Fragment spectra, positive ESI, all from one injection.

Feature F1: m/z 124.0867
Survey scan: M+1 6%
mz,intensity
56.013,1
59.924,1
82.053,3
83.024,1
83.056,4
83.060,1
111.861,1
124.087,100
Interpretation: Composition C6H10N3+; not identified further. A better scan would help confirm this. It comes off at 0.0 min. Collision energy 35.

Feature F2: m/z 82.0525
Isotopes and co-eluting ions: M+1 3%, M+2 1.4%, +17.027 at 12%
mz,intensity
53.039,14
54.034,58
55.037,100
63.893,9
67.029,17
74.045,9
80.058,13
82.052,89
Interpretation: Low-mass fragments fit 67.029 C3H3N2+, 54.034 C3H4N+, 53.039 C4H5+. It comes off at 0.0 min. Collision energy 35.

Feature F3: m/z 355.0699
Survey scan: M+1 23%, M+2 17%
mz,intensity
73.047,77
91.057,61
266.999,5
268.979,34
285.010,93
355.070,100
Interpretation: Reads as siloxane background ion. (p = 0.95). It comes off at 0.0 min. Collision energy 35.

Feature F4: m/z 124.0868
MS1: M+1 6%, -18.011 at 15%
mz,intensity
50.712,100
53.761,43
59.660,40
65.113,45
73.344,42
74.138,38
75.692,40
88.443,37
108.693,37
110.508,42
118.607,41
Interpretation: Composition C6H10N3+; not identified further. A better scan would help confirm this. Some main peaks are unassigned, so the spectrum may be mixed. It comes off at 0.0 min. Collision energy 35.

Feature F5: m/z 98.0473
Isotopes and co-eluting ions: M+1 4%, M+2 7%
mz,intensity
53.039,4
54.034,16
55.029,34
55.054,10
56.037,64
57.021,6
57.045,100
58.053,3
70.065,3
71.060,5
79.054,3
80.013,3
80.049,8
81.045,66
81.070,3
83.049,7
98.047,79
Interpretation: Mass differences fit C2H2O to 56.037. Low-mass fragments fit 81.045 C4H5N2+, 57.045 C2H5N2+, 55.029 C2H3N2+, 54.034 C3H4N+. It comes off at 0.0 min. Collision energy 35.

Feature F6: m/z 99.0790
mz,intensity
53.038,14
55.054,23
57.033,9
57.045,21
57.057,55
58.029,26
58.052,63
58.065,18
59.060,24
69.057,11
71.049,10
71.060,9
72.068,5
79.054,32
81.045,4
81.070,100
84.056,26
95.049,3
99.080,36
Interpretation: Low-mass fragments fit 84.056 C3H6N3+, 81.070 C6H9+, 71.060 C3H7N2+, 71.049 C4H7O+, 59.060 C2H7N2+, 58.065 C3H8N+, 57.045 C2H5N2+, 57.033 C3H5O+, 55.054 C4H7+, 53.038 C4H5+. The spectrum may be mixed. It comes off at 0.0 min. Collision energy 35.

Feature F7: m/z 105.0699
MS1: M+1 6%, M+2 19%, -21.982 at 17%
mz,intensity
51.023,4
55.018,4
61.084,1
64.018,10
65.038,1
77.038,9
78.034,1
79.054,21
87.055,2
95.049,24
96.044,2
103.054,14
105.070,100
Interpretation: Composition C8H9+; not identified further. A better scan would help confirm this. It comes off at 0.0 min. Collision energy 35.

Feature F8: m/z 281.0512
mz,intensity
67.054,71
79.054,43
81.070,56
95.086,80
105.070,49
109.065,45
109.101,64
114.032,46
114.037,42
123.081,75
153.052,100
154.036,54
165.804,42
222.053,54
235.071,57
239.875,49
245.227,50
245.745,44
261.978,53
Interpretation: Reads as inorganic or metal-containing ion. A better scan would help confirm this. (p = 0.78). It comes off at 0.0 min. Collision energy 35.

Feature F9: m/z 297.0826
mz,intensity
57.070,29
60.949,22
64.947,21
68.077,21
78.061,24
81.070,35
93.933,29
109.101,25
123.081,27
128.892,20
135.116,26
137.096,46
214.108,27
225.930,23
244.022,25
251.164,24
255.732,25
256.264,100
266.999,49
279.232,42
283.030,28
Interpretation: Reads as metal adduct ion. A better scan would help confirm this. (p = 0.78). It comes off at 0.0 min. Collision energy 35.

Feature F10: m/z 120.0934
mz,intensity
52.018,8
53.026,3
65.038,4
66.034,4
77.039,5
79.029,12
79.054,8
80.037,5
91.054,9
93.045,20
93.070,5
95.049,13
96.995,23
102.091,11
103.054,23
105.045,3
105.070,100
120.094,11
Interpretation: Low-mass fragments fit 105.070 C8H9+, 93.070 C7H9+, 91.054 C7H7+, 79.054 C6H7+, 77.039 C6H5+. It comes off at 0.0 min. Collision energy 35.

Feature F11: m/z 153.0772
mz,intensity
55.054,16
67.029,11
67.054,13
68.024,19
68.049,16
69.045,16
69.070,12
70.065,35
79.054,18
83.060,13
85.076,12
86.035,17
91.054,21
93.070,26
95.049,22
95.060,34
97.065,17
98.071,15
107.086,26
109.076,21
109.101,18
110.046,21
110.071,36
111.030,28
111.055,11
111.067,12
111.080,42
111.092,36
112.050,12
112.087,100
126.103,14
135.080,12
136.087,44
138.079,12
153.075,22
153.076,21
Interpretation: Best ion formula, uncertain: C6H9N4O+. A better scan would help confirm this. The spectrum may be mixed. It comes off at 0.0 min. Collision energy 35.

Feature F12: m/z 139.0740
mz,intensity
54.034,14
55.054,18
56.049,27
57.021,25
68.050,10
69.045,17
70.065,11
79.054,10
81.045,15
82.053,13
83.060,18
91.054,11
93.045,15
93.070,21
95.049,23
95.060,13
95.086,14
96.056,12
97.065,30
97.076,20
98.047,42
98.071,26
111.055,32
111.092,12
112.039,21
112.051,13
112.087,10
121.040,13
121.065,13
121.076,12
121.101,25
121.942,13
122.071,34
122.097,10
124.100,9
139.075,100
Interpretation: Mass differences fit C2H2O to 97.065. Low-mass fragments fit 122.071 C6H8N3+, 121.065 C8H9O+, 112.051 C4H6N3O+, 111.055 C5H7N2O+, 98.071 C4H8N3+, 97.076 C5H9N2+, 97.065 C6H9O+, 96.056 C4H6N3+, 95.086 C7H11+, 95.060 C5H7N2+, 95.049 C6H7O+, 93.070 C7H9+, 93.045 C5H5N2+, 91.054 C7H7+, 83.060 C4H7N2+, 81.045 C4H5N2+, 79.054 C6H7+, 70.065 C4H8N+, 69.045 C3H5N2+, 68.050 C4H6N+, 55.054 C4H7+. The spectrum may be mixed. It comes off at 0.0 min. Collision energy 35.

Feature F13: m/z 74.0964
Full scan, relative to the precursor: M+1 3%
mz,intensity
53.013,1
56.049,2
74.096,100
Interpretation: Best ion formula, uncertain: C4H12N+. A better scan would help confirm this. It comes off at 0.0 min. Collision energy 35.

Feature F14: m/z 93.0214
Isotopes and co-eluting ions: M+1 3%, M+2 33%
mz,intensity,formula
51.995,14,
58.053,10,
75.995,100,C2H3ClN+ (NH3 lost)
93.021,90,precursor
Interpretation: Tentatively N'-chloroethanimidamide, CC(N)=NCl (C2H5ClN2, [M+H]+). (p = 0.52). It comes off at 0.1 min. Collision energy 35.
Possible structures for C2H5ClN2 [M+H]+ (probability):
N'-chloroethanimidamide, CC(N)=NCl, p=52%
2-chloroethanimidamide, N=C(N)CCl, p=16%
none of these, p=32%

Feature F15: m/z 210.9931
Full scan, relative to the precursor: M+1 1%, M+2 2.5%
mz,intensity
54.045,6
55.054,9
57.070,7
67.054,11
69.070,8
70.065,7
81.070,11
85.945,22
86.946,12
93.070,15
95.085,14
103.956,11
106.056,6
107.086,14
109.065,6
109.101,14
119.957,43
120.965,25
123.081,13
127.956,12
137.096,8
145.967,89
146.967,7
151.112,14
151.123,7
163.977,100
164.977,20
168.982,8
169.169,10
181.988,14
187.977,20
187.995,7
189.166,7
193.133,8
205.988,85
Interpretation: Reads as inorganic or metal-containing ion. (p = 0.80). It comes off at 0.1 min. Collision energy 35.

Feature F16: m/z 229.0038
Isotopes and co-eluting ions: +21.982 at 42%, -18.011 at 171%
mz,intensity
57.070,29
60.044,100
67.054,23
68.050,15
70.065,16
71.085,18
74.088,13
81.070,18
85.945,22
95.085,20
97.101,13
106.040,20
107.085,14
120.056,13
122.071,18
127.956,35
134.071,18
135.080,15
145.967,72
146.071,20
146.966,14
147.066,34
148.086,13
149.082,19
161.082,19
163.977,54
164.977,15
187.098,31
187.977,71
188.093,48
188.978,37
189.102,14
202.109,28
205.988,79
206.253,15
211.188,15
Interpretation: Reads as inorganic or metal-containing ion. A better scan would help confirm this. (p = 0.78). It comes off at 0.1 min. Collision energy 35.

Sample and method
Source: Homo sapiens
Acquired on: Thermo Orbitrap Fusion Lumos Tribrid
Method: HILIC positive mode
Clinical group: leukemia
Material: pre-infusion CD19 CAR-T cells
Run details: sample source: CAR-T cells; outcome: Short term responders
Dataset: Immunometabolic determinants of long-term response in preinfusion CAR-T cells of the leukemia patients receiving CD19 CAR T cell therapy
